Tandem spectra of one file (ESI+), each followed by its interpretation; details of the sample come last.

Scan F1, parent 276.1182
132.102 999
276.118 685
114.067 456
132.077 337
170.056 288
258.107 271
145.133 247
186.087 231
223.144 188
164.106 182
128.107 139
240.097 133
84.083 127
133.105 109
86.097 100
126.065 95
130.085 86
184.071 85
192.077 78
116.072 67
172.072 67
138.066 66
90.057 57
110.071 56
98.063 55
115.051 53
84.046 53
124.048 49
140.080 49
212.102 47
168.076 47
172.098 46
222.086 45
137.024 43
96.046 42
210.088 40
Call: Best ion formula, uncertain: C10H18N3O6+. The call may need more than this one scan. Elutes at 15 s.
Annotated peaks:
- 86.097: C5H12N+
- 110.071: C5H8N3+
- 115.051: C4H7N2O2+
- 126.065: C5H8N3O+
- 128.107: C7H14NO+
- 130.085: C6H12NO2+
- 132.077: C4H10N3O2+
- 132.102: C6H14NO2+
- 137.024: C7H5O3+
- 138.066: C6H8N3O+
- 140.080: C6H10N3O+
- 145.133: C7H17N2O+
- 168.076: C7H10N3O2+
- 170.056: C6H8N3O3+
- 172.072: C6H10N3O3+
- 184.071: C7H10N3O3+
- 186.087: C7H12N3O3+
- 192.077: C9H10N3O2+
- 210.088: C9H12N3O3+
- 212.102: C9H14N3O3+
- 222.086: C10H12N3O3+
- 240.097: C10H14N3O4+
- 258.107: C10H16N3O5+
- 276.118: C10H18N3O6+ precursor

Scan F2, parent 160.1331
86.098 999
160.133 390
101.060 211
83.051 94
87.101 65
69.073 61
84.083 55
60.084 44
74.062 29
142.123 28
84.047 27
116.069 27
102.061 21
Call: The ion is C8H18NO2+. This scan alone may not settle the call. Much of the strong signal is not assigned to this ion. Elutes at 16 s.

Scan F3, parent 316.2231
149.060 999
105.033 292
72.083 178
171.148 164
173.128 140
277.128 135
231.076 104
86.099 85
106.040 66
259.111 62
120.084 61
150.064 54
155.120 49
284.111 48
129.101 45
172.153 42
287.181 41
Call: Formula candidates: C20H30NO2+ 0.15. Elutes at 141 s.

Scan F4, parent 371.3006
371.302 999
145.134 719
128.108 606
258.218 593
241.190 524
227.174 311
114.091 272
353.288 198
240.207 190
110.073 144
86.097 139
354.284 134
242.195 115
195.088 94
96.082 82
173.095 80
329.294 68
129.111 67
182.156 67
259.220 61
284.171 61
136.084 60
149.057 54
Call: Likely formula C19H38N4O3 ([M+H]+, ion C19H39N4O3+). Class: Carboxylic acids and derivatives. Elutes at 153 s.
Annotated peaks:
- 86.097: C5H12N+
- 96.082: C6H10N+
- 114.091: C6H12NO+
- 128.108: C7H14NO+
- 145.134: C7H17N2O+
- 173.095: C12H13O+
- 227.174: C12H23N2O2+
- 240.207: C13H26N3O+
- 241.190: C13H25N2O2+
- 258.218: C13H28N3O2+
- 353.288: C19H37N4O2+
- 371.302: C19H39N4O3+ precursor

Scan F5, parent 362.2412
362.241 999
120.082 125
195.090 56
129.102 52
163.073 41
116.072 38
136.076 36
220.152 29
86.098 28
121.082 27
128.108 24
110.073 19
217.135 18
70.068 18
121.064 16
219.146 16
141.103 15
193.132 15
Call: By mass alone: 141.103 C7H13N2O+, 128.108 C7H14NO+. Elutes at 174 s.

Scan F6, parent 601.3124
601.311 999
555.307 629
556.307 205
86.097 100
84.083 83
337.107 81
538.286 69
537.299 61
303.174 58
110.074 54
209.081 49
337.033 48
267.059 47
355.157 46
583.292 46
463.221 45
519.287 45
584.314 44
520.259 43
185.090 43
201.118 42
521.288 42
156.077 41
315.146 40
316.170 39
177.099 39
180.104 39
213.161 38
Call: Losses from the precursor: CH2O2 to 555.307. By mass alone: 86.097 C5H12N+. Elutes at 186 s.

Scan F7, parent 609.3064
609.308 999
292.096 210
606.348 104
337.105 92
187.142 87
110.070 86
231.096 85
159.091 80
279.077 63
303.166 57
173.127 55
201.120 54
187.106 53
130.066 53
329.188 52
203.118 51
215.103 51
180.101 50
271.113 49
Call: Best ion formula, uncertain: C26H50NaO14+. This ion alone may not settle the call. Elutes at 201 s.

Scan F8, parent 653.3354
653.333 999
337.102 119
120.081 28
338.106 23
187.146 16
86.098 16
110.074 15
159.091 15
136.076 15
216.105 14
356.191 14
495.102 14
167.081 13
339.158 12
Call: By mass alone: 136.076 C8H10NO+, 120.081 C8H10N+, 86.098 C5H12N+. Elutes at 205 s.

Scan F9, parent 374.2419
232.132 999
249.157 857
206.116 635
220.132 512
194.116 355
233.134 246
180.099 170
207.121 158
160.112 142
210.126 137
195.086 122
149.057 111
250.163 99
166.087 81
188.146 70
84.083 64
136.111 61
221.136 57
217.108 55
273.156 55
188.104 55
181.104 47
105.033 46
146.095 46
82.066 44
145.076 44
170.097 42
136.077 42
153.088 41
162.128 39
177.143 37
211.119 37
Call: Likely formula C21H31N3O3 ([M+H]+, ion C21H32N3O3+). Elutes at 222 s.
Annotated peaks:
- 82.066: C5H8N+
- 105.033: C7H5O+
- 136.111: C9H14N+
- 145.076: C9H9N2+
- 146.095: C10H12N+
- 160.112: C11H14N+
- 166.087: C9H12NO2+
- 170.097: C12H12N+
- 188.104: C7H14N3O3+
- 194.116: C11H16NO2+
- 206.116: C12H16NO2+
- 210.126: C15H16N+
- 220.132: C13H18NO2+
- 232.132: C14H18NO2+
- 249.157: C14H21N2O2+

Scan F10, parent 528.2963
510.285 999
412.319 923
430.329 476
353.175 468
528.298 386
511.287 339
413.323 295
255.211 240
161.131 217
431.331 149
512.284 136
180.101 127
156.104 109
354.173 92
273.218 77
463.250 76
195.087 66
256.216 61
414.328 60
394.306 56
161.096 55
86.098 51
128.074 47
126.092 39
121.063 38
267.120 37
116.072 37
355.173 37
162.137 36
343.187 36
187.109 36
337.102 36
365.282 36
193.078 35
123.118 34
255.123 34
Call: Likely formula C27H45NO7S ([M+H]+, ion C27H46NO7S+). Class: Steroids and steroid derivatives. This scan alone may not settle the call. Elutes at 232 s.
Annotated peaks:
- 86.098: C5H12N+
- 161.096: C11H13O+
- 180.101: C10H14NO2+
- 195.087: C7H15O6+
- 273.218: C19H29O+
- 353.175: C19H29O4S+
- 354.173: C18H28NO4S+
- 430.329: C27H44NO3+
- 463.250: C26H39O5S+
- 510.285: C27H44NO6S+
- 528.298: C27H46NO7S+ precursor

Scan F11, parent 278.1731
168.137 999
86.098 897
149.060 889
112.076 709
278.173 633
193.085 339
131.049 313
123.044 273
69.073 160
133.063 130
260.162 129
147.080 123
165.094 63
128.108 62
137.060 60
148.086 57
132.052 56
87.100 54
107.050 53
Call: [M+H]+ of C16H23NO3, probably O=C(CCCCc1ccc(O)c(O)c1)N1CCCCC1. Class: Piperidines. Elutes at 262 s.
Annotated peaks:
- 107.050: C7H7O+ hydroxybenzyl
- 112.076: C6H10NO+ (piece *C(=O)N1CCCCC1)
- 123.044: C7H7O2+ (piece *Cc1ccc(O)c(O)c1)
- 131.049: C9H7O+
- 137.060: C8H9O2+ (piece *CCc1ccc(O)c(O)c1)
- 147.080: C10H11O+
- 149.060: C9H9O2+
- 168.137: C10H18NO+ (piece *CCCCC(=O)N1CCCCC1)
- 193.085: C11H13O3+ (piece *C(=O)CCCCc1ccc(O)c(O)c1)
- 260.162: C16H22NO2+
- 278.173: C16H24NO3+ precursor
Possible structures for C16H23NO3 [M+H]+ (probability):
- 0.75 O=C(CCCCc1ccc(O)c(O)c1)N1CCCCC1
- 0.25 not listed

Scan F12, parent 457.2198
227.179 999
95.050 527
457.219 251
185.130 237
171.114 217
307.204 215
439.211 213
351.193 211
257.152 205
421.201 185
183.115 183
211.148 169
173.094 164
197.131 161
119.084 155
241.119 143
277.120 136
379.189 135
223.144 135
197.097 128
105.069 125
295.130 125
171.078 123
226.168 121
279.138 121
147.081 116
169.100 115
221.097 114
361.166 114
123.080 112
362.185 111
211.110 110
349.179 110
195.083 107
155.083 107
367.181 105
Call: Best ion formula, uncertain: C26H33O7+. Elutes at 265 s.
Annotated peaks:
- 95.050: C6H7O+
- 105.069: C8H9+
- 123.080: C8H11O+
- 147.081: C10H11O+
- 169.100: C13H13+
- 183.115: C14H15+
- 197.097: C14H13O+
- 197.131: C15H17+
- 211.110: C15H15O+
- 211.148: C16H19+
- 221.097: C16H13O+
- 227.179: C17H23+
- 257.152: C17H21O2+
- 277.120: C19H17O2+
- 279.138: C19H19O2+
- 295.130: C19H19O3+
- 307.204: C22H27O+
- 349.179: C23H25O3+
- 351.193: C23H27O3+
- 361.166: C20H25O6+
- 379.189: C24H27O4+
- 421.201: C26H29O5+
- 439.211: C26H31O6+
- 457.219: C26H33O7+ precursor

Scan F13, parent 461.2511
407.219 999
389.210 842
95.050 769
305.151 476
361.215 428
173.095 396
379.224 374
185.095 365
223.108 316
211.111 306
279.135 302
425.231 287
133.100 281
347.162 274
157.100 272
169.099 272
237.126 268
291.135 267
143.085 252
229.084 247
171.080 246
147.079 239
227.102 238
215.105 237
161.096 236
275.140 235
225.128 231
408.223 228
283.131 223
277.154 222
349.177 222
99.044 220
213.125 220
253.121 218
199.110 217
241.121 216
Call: Likely formula C26H36O7 ([M+H]+, ion C26H37O7+). Elutes at 286 s.
Annotated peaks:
- 95.050: C6H7O+
- 99.044: C5H7O2+
- 133.100: C10H13+
- 143.085: C11H11+
- 147.079: C10H11O+
- 157.100: C12H13+
- 161.096: C11H13O+
- 171.080: C12H11O+
- 173.095: C12H13O+
- 185.095: C13H13O+
- 199.110: C14H15O+
- 211.111: C15H15O+
- 213.125: C15H17O+
- 215.105: C14H15O2+
- 225.128: C16H17O+
- 229.084: C14H13O3+
- 237.126: C17H17O+
- 241.121: C16H17O2+
- 253.121: C17H17O2+
- 283.131: C18H19O3+
- 347.162: C23H23O3+
- 349.177: C23H25O3+
- 361.215: C25H29O2+
- 379.224: C25H31O3+
- 389.210: C26H29O3+
- 407.219: C26H31O4+
- 425.231: C26H33O5+
Possible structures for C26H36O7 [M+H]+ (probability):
- 0.15 Tridesacetoxykhivorin, CC1(C)C(O)CC(O)C2(C)C1CC(O)C1(C)C2CCC2(C)C(c3ccoc3)OC(=O)C3OC321
- 0.05 CC1(C)C(O)CC(O)C2(C)C1CC(=O)C1(C)C2CCC2(C)C(c3ccoc3)OC(=O)CC21O
- 0.80 not listed

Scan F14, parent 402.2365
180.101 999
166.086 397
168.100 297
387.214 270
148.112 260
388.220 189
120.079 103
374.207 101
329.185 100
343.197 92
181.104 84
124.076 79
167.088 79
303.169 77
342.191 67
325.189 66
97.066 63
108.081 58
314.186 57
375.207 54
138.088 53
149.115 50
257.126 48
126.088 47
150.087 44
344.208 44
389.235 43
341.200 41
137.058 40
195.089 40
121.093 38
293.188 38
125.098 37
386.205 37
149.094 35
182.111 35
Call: Losses from the precursor: C2H4 to 374.207. By mass alone: 148.112 C10H14N+, 108.081 C7H10N+. Formula candidates: C22H32N3O4+ 0.22. Elutes at 290 s.

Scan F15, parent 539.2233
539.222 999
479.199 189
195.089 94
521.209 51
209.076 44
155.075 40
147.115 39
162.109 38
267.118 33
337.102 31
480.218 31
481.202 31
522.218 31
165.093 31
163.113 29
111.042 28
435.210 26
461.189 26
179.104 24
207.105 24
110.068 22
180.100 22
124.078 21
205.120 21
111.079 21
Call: Likely formula C28H36O9 ([M+Na]+, ion C28H36NaO9+). This ion alone may not settle the call. Elutes at 292 s.
Annotated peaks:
- 111.042: C4H8NaO2+
- 111.079: C5H12NaO+
- 179.104: C9H16NaO2+
- 337.102: C18H18NaO5+
- 435.210: C25H32NaO5+
- 461.189: C26H30NaO6+
- 479.199: C26H32NaO7+
- 521.209: C28H34NaO8+
- 539.222: C28H36NaO9+ precursor

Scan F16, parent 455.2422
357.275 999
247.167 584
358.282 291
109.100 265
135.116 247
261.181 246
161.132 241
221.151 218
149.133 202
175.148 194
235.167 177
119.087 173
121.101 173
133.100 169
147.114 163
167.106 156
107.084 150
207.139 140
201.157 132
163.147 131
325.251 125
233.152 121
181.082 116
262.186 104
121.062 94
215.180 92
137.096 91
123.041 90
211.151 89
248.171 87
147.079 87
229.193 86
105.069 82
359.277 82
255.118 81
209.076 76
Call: Best ion formula, uncertain: C24H39O6S+. Class: Steroids and steroid derivatives. Elutes at 301 s.
Annotated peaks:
- 105.069: C8H9+
- 107.084: C8H11+
- 109.100: C8H13+
- 121.101: C9H13+
- 133.100: C10H13+
- 135.116: C10H15+
- 137.096: C9H13O+
- 147.079: C10H11O+
- 149.133: C11H17+
- 161.132: C12H17+
- 163.147: C12H19+
- 167.106: C10H15O2+
- 175.148: C13H19+
- 211.151: C13H23S+
- 215.180: C16H23+
- 221.151: C14H21O2+
- 229.193: C17H25+
- 233.152: C15H21O2+
- 235.167: C15H23O2+
- 247.167: C16H23O2+
- 325.251: C23H33O+
- 357.275: C24H37O2+
Possible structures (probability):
- 0.23 CC(CCC(=O)O)C1CCC2C3CCC4CC(OS(=O)(=O)O)CCC4(C)C3CC(O)C12C as [M+H-H2O]+
- 0.06 CC(CCC(=O)O)C1CCC2C3CC=C4CC(OS(=O)(=O)O)CCC4(C)C3CCC12C as [M+H]+
- 0.71 not listed

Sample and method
Organism: Homo sapiens
MS platform: maXis
Preparation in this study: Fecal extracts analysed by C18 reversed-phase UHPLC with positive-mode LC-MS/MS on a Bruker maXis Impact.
Time: baseline
Material: feces
Treatment: baseline before ketone supplementation
Method: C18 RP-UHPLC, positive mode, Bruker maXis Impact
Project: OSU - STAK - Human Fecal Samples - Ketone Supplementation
Keywords: fecal, ketone, human
MassIVE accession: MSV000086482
